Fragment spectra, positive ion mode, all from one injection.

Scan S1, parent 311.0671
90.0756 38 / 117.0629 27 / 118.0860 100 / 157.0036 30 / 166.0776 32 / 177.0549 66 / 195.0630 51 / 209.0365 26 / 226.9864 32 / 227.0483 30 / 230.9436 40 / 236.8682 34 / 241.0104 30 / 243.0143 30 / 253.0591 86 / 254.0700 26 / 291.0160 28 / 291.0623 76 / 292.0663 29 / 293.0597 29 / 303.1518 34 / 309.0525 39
By mass alone: 118.0860 C5H12NO2+. Formula candidates: C13H12FN2O6+ 0.09. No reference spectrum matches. Observed at 109 s.

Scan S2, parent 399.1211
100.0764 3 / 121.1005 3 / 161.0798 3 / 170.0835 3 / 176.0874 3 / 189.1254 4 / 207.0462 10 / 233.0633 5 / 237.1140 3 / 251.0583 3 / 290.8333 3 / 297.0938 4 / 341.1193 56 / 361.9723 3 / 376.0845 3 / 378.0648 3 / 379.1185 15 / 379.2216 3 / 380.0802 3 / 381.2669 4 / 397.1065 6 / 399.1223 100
By mass alone: 121.1005 C9H13+, 100.0764 C5H10NO+. No confident formula. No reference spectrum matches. Observed at 144 s.

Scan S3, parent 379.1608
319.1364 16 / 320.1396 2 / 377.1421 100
Tentative composition C17H23N4O6+. This scan alone may not settle the call. Observed at 144 s.

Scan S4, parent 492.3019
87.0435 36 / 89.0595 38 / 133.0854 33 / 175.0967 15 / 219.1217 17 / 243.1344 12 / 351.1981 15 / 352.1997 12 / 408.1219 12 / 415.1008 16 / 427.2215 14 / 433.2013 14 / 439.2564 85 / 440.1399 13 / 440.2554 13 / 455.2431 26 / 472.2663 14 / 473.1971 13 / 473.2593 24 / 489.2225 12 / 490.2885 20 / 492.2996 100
By mass alone: 89.0595 C4H9O2+, 87.0435 C4H7O2+. Possible markers: 89.0595 (polyethylene glycol unit). No confident formula. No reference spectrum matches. Observed at 155 s.

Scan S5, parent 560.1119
135.0528 3 / 138.0548 19 / 139.0054 3 / 152.0707 2 / 153.0764 5 "C5H13O5+" / 159.0305 2 / 168.0645 3 / 185.0530 11 "C8H10FN2S+" / 195.0740 4 / 200.0371 100 / 201.0397 10 / 202.0331 3 / 217.0329 3 / 249.1178 4 / 330.1134 3 / 361.0804 4 / 384.0810 6 / 543.2587 3 / 557.2081 3 / 557.2460 4 / 557.3083 3 / 560.1125 11 "precursor"
C22H24F2N3O10S+; most likely C22H23F2N3O10S as [M+H]+. No structure assigned. Observed at 161 s.
Chance of each structure for C22H23F2N3O10S [M+H]+: COc1ccnc(CS(=O)c2nc3ccc(OC(F)F)cc3n2C2OC(C(=O)O)C(O)C(O)C2O)c1OC (in silico) 0.17; not listed 0.83

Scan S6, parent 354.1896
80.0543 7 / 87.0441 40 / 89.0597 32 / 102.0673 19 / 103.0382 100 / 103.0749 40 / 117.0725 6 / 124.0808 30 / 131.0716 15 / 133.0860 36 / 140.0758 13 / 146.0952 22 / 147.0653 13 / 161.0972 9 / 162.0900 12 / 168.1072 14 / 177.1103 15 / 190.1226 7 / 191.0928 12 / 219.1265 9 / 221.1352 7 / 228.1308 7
By mass alone: 133.0860 C6H13O3+, 103.0382 C4H7O3+, 89.0597 C4H9O2+, 87.0441 C4H7O2+. Possible markers: 133.0860 (polyethylene glycol unit), 89.0597 (polyethylene glycol unit). Formula candidates: C18H28NO6+ 0.23. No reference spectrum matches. Observed at 189 s.

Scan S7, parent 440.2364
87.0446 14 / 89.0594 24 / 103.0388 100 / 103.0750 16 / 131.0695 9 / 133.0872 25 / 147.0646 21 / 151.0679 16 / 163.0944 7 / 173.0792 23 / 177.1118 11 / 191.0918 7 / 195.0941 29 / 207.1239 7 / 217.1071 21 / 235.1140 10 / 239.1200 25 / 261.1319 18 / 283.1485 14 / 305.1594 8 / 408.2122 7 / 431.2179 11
By mass alone: 103.0388 C4H7O3+, 89.0594 C4H9O2+, 87.0446 C4H7O2+. Possible markers: 89.0594 (polyethylene glycol unit). No confident formula. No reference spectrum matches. Observed at 198 s.

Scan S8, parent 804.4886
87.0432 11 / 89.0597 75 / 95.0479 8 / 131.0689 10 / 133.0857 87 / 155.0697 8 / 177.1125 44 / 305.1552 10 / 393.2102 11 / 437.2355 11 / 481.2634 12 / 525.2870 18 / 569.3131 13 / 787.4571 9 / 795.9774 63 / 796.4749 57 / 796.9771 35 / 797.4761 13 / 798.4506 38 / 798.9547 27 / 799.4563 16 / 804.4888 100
Neutral losses: NH3 to 787.4571. By mass alone: 89.0597 C4H9O2+, 87.0432 C4H7O2+. Possible markers: 89.0597 (polyethylene glycol unit). No confident formula. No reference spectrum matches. Observed at 215 s.

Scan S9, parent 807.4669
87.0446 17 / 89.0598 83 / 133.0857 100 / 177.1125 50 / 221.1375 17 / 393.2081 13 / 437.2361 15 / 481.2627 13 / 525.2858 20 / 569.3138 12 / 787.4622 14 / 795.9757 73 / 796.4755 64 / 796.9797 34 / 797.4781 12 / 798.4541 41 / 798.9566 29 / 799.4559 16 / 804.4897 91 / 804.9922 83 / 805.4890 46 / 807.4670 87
Neutral losses: HF to 787.4622. By mass alone: 89.0598 C4H9O2+, 87.0446 C4H7O2+. Possible markers: 89.0598 (polyethylene glycol unit). No confident formula. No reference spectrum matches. Observed at 215 s.

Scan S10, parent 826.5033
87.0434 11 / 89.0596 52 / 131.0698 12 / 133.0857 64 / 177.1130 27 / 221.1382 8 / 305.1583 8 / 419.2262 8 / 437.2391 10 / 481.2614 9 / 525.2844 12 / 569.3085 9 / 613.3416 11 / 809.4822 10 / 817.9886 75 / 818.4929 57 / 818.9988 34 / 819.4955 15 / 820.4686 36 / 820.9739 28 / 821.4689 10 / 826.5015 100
By mass alone: 89.0596 C4H9O2+, 87.0434 C4H7O2+. Possible markers: 89.0596 (polyethylene glycol unit). No confident formula. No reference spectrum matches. Observed at 216 s.

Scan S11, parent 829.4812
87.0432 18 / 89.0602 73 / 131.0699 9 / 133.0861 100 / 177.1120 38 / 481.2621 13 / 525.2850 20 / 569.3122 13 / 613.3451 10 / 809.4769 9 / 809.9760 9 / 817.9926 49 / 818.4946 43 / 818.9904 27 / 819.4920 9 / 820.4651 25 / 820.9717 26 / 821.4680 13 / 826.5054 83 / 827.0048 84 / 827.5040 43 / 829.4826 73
By mass alone: 133.0861 C6H13O3+, 89.0602 C4H9O2+, 87.0432 C4H7O2+. Possible markers: 133.0861 (polyethylene glycol unit), 89.0602 (polyethylene glycol unit). No confident formula. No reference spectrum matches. Observed at 217 s.

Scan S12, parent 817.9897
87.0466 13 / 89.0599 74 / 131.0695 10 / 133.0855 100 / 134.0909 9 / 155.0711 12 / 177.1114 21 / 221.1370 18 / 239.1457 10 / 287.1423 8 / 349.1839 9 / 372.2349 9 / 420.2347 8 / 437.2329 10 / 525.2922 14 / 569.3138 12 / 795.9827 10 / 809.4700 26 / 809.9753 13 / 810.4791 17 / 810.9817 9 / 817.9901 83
By mass alone: 89.0599 C4H9O2+. Possible markers: 89.0599 (polyethylene glycol unit). No confident formula. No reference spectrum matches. Observed at 217 s.

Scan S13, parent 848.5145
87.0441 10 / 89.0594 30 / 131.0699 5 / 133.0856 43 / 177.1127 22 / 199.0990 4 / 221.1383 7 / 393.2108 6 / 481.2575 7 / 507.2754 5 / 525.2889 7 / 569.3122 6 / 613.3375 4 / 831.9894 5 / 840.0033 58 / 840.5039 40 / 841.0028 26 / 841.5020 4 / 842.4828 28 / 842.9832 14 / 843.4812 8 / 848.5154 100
By mass alone: 89.0594 C4H9O2+, 87.0441 C4H7O2+. Possible markers: 89.0594 (polyethylene glycol unit). No confident formula. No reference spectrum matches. Observed at 218 s.

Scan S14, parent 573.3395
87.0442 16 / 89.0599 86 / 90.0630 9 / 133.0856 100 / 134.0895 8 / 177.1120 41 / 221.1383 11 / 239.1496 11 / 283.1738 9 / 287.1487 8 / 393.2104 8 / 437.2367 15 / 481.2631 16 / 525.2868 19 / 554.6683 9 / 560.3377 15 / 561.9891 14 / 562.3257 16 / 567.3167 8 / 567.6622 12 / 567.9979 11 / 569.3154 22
By mass alone: 89.0599 C4H9O2+, 87.0442 C4H7O2+. Possible markers: 89.0599 (polyethylene glycol unit). Formula candidates: C26H54O11P+ 0.22. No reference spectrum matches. Observed at 218 s.

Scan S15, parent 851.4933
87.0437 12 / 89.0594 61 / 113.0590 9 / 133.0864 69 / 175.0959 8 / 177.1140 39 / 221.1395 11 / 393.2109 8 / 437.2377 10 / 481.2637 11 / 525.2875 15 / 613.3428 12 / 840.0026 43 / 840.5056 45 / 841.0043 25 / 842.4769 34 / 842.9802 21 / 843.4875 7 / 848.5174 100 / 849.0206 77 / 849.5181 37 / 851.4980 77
By mass alone: 133.0864 C6H13O3+, 89.0594 C4H9O2+, 87.0437 C4H7O2+. Possible markers: 133.0864 (polyethylene glycol unit), 89.0594 (polyethylene glycol unit). No confident formula. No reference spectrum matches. Observed at 218 s.

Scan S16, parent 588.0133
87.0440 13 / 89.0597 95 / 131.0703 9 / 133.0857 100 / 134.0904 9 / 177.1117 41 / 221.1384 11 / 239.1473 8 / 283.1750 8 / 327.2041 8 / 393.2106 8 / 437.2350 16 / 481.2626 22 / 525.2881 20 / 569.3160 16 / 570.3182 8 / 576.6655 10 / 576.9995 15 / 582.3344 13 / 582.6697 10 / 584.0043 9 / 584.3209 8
By mass alone: 131.0703 C6H11O3+, 89.0597 C4H9O2+, 87.0440 C4H7O2+. Possible markers: 89.0597 (polyethylene glycol unit). No confident formula. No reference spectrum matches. Observed at 219 s.

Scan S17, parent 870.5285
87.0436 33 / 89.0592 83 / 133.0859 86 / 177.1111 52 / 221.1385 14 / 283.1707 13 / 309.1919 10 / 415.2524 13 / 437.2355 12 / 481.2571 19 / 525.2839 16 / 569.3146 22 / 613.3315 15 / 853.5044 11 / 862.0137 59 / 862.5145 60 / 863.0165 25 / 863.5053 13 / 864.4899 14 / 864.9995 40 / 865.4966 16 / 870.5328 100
Neutral losses: NH3 to 853.5044. By mass alone: 89.0592 C4H9O2+, 87.0436 C4H7O2+. Possible markers: 89.0592 (polyethylene glycol unit). No confident formula. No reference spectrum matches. Observed at 220 s.

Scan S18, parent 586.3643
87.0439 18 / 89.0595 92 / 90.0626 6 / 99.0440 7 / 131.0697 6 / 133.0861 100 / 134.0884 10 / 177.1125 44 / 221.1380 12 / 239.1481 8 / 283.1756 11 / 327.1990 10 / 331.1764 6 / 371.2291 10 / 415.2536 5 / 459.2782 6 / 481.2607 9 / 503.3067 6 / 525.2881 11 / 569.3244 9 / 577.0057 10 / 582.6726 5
By mass alone: 133.0861 C6H13O3+, 89.0595 C4H9O2+, 87.0439 C4H7O2+. Possible markers: 133.0861 (polyethylene glycol unit), 89.0595 (polyethylene glycol unit). No confident formula. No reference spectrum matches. Observed at 220 s.

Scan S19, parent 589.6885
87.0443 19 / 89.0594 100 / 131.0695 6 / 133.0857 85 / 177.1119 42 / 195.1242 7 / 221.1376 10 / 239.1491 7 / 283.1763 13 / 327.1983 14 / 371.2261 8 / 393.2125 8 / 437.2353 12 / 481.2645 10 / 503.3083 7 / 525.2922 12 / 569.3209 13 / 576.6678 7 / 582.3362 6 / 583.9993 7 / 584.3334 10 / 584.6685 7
By mass alone: 89.0594 C4H9O2+, 87.0443 C4H7O2+. Possible markers: 89.0594 (polyethylene glycol unit). No confident formula. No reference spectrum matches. Observed at 220 s.

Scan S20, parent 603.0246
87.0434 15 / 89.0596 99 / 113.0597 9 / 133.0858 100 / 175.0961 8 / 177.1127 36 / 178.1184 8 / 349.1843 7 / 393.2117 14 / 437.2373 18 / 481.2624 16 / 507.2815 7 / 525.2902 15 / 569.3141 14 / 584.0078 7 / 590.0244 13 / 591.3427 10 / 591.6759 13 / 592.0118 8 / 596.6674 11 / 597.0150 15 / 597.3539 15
By mass alone: 89.0596 C4H9O2+, 87.0434 C4H7O2+. Possible markers: 89.0596 (polyethylene glycol unit). No confident formula. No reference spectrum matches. Observed at 221 s.

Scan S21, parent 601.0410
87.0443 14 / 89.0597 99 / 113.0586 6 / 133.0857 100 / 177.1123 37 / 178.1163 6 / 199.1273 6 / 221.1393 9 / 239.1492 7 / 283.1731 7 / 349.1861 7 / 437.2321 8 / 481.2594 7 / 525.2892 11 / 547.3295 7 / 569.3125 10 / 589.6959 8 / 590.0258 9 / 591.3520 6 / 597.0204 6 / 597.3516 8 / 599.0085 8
By mass alone: 89.0597 C4H9O2+, 87.0443 C4H7O2+. Possible markers: 89.0597 (polyethylene glycol unit). Formula candidates: C12H27O23P2+ 0.12. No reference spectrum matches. Observed at 221 s.

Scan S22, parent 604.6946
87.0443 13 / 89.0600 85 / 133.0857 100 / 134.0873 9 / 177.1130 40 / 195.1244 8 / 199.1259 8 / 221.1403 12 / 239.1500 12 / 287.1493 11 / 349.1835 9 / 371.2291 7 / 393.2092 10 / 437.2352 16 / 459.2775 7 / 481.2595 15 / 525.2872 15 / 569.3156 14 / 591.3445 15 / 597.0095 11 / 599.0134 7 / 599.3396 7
By mass alone: 89.0600 C4H9O2+, 87.0443 C4H7O2+. Possible markers: 89.0600 (polyethylene glycol unit). No confident formula. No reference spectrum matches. Observed at 222 s.

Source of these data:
Organism: Homo sapiens
Instrument: maXis
Study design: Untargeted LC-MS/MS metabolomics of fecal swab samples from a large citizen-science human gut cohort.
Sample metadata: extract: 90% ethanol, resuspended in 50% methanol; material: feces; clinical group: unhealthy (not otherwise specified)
Study: AmericanGut3K dataset
